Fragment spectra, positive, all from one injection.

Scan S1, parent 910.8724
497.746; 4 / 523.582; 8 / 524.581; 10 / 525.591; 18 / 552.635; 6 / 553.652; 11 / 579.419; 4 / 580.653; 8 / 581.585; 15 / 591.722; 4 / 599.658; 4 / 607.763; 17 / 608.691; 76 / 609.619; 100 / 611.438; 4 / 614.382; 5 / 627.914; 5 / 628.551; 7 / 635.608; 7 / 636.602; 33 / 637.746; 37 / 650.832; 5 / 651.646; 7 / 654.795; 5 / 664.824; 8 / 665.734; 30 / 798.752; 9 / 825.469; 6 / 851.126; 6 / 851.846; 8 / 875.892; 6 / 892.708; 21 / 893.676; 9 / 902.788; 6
Best ion formula, uncertain: C57H114NO6+. What was isolated is the M+2 isotope of that ion. Retention time: 72.8 min.

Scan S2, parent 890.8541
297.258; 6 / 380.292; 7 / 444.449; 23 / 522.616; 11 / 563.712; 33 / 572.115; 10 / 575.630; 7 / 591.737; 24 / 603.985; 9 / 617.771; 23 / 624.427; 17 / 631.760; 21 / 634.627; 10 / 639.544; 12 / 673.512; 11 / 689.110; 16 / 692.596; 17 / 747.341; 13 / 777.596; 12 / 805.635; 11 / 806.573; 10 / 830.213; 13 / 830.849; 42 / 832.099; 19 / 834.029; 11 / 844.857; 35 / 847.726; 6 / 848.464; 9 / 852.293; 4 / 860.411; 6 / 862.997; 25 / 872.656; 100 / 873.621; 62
Best ion formula, uncertain: C57H112NO5+. This scan alone may not settle the call. Retention time: 72.5 min.

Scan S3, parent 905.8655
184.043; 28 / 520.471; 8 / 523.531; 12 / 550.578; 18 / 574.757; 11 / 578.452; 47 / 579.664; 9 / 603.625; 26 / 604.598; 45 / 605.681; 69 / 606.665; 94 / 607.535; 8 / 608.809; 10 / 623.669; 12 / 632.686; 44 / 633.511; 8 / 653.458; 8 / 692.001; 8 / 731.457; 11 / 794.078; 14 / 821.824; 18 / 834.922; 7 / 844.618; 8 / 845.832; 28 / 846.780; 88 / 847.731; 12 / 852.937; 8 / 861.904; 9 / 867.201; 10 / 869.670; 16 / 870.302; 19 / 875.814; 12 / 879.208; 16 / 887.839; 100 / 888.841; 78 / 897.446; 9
Best ion formula, uncertain: C57H113N2O5+. Another ion of the same compound would help confirm this. Retention time: 72.7 min.

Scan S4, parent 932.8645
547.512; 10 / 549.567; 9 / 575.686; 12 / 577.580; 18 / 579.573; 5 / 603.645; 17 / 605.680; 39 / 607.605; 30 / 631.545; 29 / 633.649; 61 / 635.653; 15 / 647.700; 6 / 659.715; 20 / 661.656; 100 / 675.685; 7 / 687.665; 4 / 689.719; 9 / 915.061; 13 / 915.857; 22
Best ion formula, uncertain: C59H114NO6+. Retention time: 72.4 min.

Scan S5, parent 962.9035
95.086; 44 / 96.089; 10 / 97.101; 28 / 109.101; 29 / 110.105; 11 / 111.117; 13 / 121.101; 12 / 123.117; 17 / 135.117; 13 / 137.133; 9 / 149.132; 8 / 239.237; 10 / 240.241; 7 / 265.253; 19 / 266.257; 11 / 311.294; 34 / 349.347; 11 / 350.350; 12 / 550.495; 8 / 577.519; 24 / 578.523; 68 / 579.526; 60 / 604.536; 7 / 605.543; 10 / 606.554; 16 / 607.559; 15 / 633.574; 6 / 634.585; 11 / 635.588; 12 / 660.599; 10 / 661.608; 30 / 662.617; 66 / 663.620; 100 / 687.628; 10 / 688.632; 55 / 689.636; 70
Fragments with one fitting formula: 149.132 C11H17+, 137.133 C10H17+, 135.117 C10H15+, 123.117 C9H15+, 121.101 C9H13+, 111.117 C8H15+, 109.101 C8H13+, 97.101 C7H13+, 95.086 C7H11+. Retention time: 72.7 min.

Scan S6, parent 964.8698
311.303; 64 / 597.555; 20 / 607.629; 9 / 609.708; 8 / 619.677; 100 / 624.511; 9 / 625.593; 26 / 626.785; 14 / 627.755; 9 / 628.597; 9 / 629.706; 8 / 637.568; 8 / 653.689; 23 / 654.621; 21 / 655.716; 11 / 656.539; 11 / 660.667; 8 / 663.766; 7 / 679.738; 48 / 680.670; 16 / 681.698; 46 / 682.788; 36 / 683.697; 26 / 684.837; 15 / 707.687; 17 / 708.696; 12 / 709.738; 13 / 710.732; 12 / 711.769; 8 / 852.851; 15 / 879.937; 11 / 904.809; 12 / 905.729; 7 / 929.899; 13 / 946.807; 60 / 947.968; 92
Best ion formula, uncertain: C63H114NO5+. This scan alone may not settle the call. Retention time: 72.3 min.

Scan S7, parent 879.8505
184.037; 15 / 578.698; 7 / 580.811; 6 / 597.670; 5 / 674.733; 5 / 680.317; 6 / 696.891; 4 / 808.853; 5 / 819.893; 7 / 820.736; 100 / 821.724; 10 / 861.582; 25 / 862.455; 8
Best ion formula, uncertain: C55H111N2O5+. Another ion of the same compound would help confirm this. Retention time: 72.8 min.

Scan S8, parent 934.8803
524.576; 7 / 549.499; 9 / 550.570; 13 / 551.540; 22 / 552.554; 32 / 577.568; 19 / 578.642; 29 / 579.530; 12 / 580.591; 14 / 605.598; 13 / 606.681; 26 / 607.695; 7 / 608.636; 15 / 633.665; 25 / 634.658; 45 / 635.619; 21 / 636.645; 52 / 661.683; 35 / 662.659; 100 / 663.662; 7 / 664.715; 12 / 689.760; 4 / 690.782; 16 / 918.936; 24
Ion formula C59H116NO6+; adduct and structure open. Retention time: 72.7 min.

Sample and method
Organism: Homo sapiens
Acquired on: LTQ Orbitrap Velos
Study design: Human Calu-3 lung cells were infected with pandemic H1N1 influenza virus (Cal04) or mock-infected, and lipids were profiled over a time course. Five biological replicates per condition and time point were collected.
Run details: treatment: mock infection; time: 0 h; extract: MPLEx chloroform/methanol, organic phase (lipids); material: cultured lung cells, lipid extract; method: lipidomics LC-MS/MS, positive mode, C18 column, LTQ Orbitrap Velos; strain: Calu-3
Project: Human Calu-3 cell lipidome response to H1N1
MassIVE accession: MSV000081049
